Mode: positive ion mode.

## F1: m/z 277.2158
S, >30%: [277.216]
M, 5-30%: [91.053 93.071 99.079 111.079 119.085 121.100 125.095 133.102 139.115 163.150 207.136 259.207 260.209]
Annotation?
Ion formula C18H29O2+; adduct and structure open. Retention time: 313 s.

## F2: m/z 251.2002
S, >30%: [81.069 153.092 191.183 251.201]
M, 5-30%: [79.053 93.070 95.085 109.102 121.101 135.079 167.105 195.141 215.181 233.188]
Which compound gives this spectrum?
Ion formula C16H27O2+; adduct and structure open. This scan alone may not settle the call. Retention time: 315 s.

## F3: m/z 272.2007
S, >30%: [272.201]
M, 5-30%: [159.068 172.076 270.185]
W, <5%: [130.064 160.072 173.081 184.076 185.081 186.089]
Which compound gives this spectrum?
[M+H]+ of C18H25NO; probably 2-Nonylquinolin-4(1h)-One, CCCCCCCCCc1cc(=O)c2ccccc2[nH]1 or a near isomer. Class: Quinolines and derivatives. Retention time: 316 s.
Ranked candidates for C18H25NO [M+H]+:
- 2-Nonylquinolin-4(1h)-One, CCCCCCCCCc1cc(=O)c2ccccc2[nH]1 0.33
- 3-methyl-2-octyl-1H-quinolin-4-one, CCCCCCCCc1[nH]c2ccccc2c(=O)c1C 0.04
- something else 0.63
Fragment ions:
- 130.064: C9H8N+
- 159.068: C10H9NO+•
- 172.076: C11H10NO+
- 272.201: precursor

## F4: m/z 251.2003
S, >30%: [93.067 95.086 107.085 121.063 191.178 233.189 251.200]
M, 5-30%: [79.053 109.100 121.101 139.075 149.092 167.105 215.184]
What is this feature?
Ion formula C16H27O2+; adduct and structure open. This scan alone may not settle the call. Retention time: 316 s.

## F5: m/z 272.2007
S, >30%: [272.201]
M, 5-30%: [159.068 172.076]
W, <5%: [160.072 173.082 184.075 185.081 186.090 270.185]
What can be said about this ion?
[M+H]+ of C18H25NO; probably 2-Nonylquinolin-4(1h)-One, CCCCCCCCCc1cc(=O)c2ccccc2[nH]1 or a near isomer. Class: Quinolines and derivatives. Retention time: 316 s.
Ranked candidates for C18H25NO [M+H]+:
- 2-Nonylquinolin-4(1h)-One, CCCCCCCCCc1cc(=O)c2ccccc2[nH]1 0.33
- 3-methyl-2-octyl-1H-quinolin-4-one, CCCCCCCCc1[nH]c2ccccc2c(=O)c1C 0.04
- something else 0.63
Fragment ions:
- 159.068: C10H9NO+•
- 172.076: C11H10NO+
- 186.090: C12H12NO+
- 272.201: precursor

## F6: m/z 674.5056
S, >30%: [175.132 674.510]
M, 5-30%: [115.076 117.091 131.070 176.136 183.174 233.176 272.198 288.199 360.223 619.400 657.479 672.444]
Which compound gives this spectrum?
Mass differences fit NH3 to 657.479. Low-mass fragments fit 131.070 C6H11O3+, 117.091 C6H13O2+. Retention time: 317 s.

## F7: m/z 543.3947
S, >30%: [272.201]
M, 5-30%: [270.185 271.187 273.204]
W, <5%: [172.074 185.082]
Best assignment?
Tentative composition C36H51N2O2+. Retention time: 317 s.
Fragment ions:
- 172.074: C11H10NO+
- 270.185: C18H24NO+
- 272.201: C18H26NO+

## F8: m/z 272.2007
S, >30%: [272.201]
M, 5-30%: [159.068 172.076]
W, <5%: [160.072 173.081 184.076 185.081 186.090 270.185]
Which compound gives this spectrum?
[M+H]+ of C18H25NO; probably 2-Nonylquinolin-4(1h)-One, CCCCCCCCCc1cc(=O)c2ccccc2[nH]1 or a near isomer. Class: Quinolines and derivatives. Retention time: 317 s.
Ranked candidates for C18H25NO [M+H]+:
- 2-Nonylquinolin-4(1h)-One, CCCCCCCCCc1cc(=O)c2ccccc2[nH]1 0.33
- 3-methyl-2-octyl-1H-quinolin-4-one, CCCCCCCCc1[nH]c2ccccc2c(=O)c1C 0.04
- something else 0.63
Fragment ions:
- 159.068: C10H9NO+•
- 172.076: C11H10NO+
- 186.090: C12H12NO+
- 272.201: precursor

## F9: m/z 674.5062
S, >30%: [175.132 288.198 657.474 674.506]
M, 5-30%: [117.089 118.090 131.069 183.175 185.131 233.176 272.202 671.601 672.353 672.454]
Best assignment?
Ion formula C33H72NO12+; adduct and structure open. This scan alone may not settle the call. Retention time: 318 s.

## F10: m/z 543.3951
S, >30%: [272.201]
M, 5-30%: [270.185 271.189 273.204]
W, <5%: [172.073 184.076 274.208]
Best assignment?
Tentative composition C36H51N2O2+. Retention time: 319 s.
Fragment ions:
- 270.185: C18H24NO+
- 272.201: C18H26NO+

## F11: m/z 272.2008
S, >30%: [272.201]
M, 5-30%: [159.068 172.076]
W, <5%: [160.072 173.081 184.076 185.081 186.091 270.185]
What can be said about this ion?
[M+H]+ of C18H25NO; probably 2-Nonylquinolin-4(1h)-One, CCCCCCCCCc1cc(=O)c2ccccc2[nH]1 or a near isomer. Class: Quinolines and derivatives. Retention time: 319 s.
Ranked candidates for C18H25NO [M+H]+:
- 2-Nonylquinolin-4(1h)-One, CCCCCCCCCc1cc(=O)c2ccccc2[nH]1 0.33
- 3-methyl-2-octyl-1H-quinolin-4-one, CCCCCCCCc1[nH]c2ccccc2c(=O)c1C 0.04
- something else 0.63
Fragment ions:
- 159.068: C10H9NO+•
- 172.076: C11H10NO+
- 186.091: C12H12NO+
- 272.201: precursor

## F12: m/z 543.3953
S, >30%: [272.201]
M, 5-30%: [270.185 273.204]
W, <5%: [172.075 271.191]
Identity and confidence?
Tentative composition C36H51N2O2+. Retention time: 319 s.
Fragment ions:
- 270.185: C18H24NO+
- 272.201: C18H26NO+

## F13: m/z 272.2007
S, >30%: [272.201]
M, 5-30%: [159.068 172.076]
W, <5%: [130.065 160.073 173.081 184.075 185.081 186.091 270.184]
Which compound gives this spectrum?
[M+H]+ of C18H25NO; probably 2-Nonylquinolin-4(1h)-One, CCCCCCCCCc1cc(=O)c2ccccc2[nH]1 or a near isomer. Class: Quinolines and derivatives. Retention time: 320 s.
Ranked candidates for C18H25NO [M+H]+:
- 2-Nonylquinolin-4(1h)-One, CCCCCCCCCc1cc(=O)c2ccccc2[nH]1 0.33
- 3-methyl-2-octyl-1H-quinolin-4-one, CCCCCCCCc1[nH]c2ccccc2c(=O)c1C 0.04
- something else 0.63
Fragment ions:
- 130.065: C9H8N+
- 159.068: C10H9NO+•
- 172.076: C11H10NO+
- 186.091: C12H12NO+
- 272.201: precursor

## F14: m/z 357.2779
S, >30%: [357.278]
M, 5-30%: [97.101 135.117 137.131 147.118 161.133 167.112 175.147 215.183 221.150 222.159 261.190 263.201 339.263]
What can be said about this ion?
Tentative composition C24H37O2+. Retention time: 320 s.

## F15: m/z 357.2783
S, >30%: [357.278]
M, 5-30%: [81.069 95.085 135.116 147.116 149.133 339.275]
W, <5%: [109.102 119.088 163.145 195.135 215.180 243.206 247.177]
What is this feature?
Ion formula C24H37O2+; adduct and structure open. Retention time: 321 s.

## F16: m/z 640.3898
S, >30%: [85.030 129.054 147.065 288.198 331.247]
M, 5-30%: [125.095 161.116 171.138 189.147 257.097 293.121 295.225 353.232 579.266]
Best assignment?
Tentative composition C30H58NO13+. Retention time: 322 s.
Ranked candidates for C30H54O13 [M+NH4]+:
- CC(CCCCCCC=CCCCCCCCC(=O)OC1OC(CO)C(O)C(O)C1O)OC1OC(CO)C(O)C(O)C1O 0.14
- O=COCCCCCCCC=CCCCCCCCCOC1OC(CO)C(O)C(O)C1OC1OC(CO)C(O)C(O)C1O 0.12
- 17-hydroxyoctadec-9-enoic acid 17-O-sophoroside, CC(CCCCCCC=CCCCCCCCC(=O)O)OC1OC(CO)C(O)C(O)C1OC1OC(CO)C(O)C(O)C1O 0.08
- CCC(CCCCCC=CCCCCCCCC(=O)O)OC1OC(CO)C(O)C(O)C1OC1OC(CO)C(O)C(O)C1O 0.05
- something else 0.61
Fragment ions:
- 125.095: C8H13O+
- 129.054: C6H9O3+
- 147.065: C6H11O4+
- 161.116: C8H17O3+
- 171.138: C10H19O2+
- 189.147: C10H21O3+
- 293.121: C12H21O8+
- 295.225: C18H31O3+
- 331.247: C18H35O5+

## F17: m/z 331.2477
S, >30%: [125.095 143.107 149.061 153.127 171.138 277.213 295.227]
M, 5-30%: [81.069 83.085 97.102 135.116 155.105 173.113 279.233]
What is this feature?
Tentative composition C18H35O5+. Retention time: 322 s.

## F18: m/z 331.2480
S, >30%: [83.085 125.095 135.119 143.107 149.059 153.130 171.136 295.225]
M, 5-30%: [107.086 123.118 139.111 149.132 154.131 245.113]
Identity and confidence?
Tentative composition C18H35O5+. This ion alone may not settle the call. Retention time: 323 s.

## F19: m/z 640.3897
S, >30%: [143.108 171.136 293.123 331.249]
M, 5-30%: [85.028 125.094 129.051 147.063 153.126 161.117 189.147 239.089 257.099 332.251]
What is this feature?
Tentative composition C30H58NO13+. This scan alone may not settle the call. Retention time: 324 s.
Fragment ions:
- 85.028: C4H5O2+
- 153.126: C10H17O+
- 161.117: C8H17O3+
- 189.147: C10H21O3+
- 293.123: C12H21O8+
- 331.249: C21H33NO2+•

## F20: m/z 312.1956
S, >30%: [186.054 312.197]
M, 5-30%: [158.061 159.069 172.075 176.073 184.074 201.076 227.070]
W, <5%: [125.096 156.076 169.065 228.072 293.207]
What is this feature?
Low-mass fragments fit 125.096 C8H13O+. Retention time: 324 s.

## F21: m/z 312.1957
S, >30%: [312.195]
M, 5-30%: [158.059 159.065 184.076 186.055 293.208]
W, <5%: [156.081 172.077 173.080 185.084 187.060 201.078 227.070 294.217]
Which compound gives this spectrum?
Low-mass fragments fit 156.081 C11H10N+. Retention time: 324 s.

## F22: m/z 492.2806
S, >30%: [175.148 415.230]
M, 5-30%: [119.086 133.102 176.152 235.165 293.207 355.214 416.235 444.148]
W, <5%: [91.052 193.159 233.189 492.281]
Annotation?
Ion C23H42NO10+, likely [M+NH4]+ of C23H38O10; structure open. Class: Carboxylic acids and derivatives. Retention time: 324 s.
Ranked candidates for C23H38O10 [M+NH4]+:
- (4,6,7,9-tetraacetyloxy-5-propyldecan-2-yl) acetate, CCCC(C(CC(C)OC(C)=O)OC(C)=O)C(OC(C)=O)C(CC(C)OC(C)=O)OC(C)=O 0.09
- CCCC(CC(CC(CC(CC(C)OC(C)=O)OC(C)=O)OC(C)=O)OC(C)=O)OC(C)=O (in silico) 0.05
- something else 0.86
Fragment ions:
- 119.086: C9H11+
- 175.148: C13H19+
- 193.159: C13H21O+
- 233.189: C16H25O+
- 355.214: C22H29NO3+•
- 492.281: precursor

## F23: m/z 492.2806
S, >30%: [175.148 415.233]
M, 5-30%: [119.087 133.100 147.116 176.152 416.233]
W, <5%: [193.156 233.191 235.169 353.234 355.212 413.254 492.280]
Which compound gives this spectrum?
Ion C23H42NO10+, likely [M+NH4]+ of C23H38O10; structure open. Class: Carboxylic acids and derivatives. Retention time: 325 s.
Ranked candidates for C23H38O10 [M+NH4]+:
- (4,6,7,9-tetraacetyloxy-5-propyldecan-2-yl) acetate, CCCC(C(CC(C)OC(C)=O)OC(C)=O)C(OC(C)=O)C(CC(C)OC(C)=O)OC(C)=O 0.09
- CCCC(CC(CC(CC(CC(C)OC(C)=O)OC(C)=O)OC(C)=O)OC(C)=O)OC(C)=O (in silico) 0.05
- something else 0.86
Fragment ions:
- 133.100: C10H13+
- 147.116: C11H15+
- 175.148: C13H19+
- 235.169: C15H23O2+
- 415.233: C21H35O8+
- 492.280: precursor

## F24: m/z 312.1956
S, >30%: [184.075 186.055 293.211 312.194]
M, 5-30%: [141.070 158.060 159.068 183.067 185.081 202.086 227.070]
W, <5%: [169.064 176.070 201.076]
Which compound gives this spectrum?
Low-mass fragments fit 141.070 C11H9+. Retention time: 325 s.

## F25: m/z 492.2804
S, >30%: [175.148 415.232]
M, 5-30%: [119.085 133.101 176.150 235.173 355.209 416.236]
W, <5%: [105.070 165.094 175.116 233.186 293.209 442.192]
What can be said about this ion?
Ion C23H42NO10+, likely [M+NH4]+ of C23H38O10; structure open. Class: Carboxylic acids and derivatives. Retention time: 326 s.
Ranked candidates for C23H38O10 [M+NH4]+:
- (4,6,7,9-tetraacetyloxy-5-propyldecan-2-yl) acetate, CCCC(C(CC(C)OC(C)=O)OC(C)=O)C(OC(C)=O)C(CC(C)OC(C)=O)OC(C)=O 0.09
- CCCC(CC(CC(CC(CC(C)OC(C)=O)OC(C)=O)OC(C)=O)OC(C)=O)OC(C)=O (in silico) 0.05
- something else 0.86
Fragment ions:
- 105.070: C8H9+
- 119.085: C9H11+
- 133.101: C10H13+
- 175.148: C13H19+
- 355.209: C19H31O6+
- 415.232: C21H35O8+

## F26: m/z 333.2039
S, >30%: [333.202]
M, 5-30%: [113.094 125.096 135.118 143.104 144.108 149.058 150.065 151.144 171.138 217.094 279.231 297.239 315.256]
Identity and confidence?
Tentative composition C18H30NaO4+. This scan alone may not settle the call. Retention time: 326 s.

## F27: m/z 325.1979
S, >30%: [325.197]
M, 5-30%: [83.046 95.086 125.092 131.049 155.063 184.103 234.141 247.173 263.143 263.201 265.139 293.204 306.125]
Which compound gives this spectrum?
Tentative composition C16H30NaO5+. This ion alone may not settle the call. Retention time: 327 s.

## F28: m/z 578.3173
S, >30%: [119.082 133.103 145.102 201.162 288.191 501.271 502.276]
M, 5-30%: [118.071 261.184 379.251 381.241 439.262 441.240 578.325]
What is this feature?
Tentative composition C27H48NO12+. Retention time: 327 s.

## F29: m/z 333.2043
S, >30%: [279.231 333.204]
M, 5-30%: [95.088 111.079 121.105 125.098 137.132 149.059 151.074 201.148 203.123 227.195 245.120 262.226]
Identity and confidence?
Tentative composition C18H30NaO4+. This scan alone may not settle the call. Retention time: 328 s.

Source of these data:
Sample origin: Homo sapiens
MS platform: maXis
Study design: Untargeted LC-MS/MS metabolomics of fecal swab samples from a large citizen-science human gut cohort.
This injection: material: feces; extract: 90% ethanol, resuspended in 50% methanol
Title: AmericanGut3K dataset
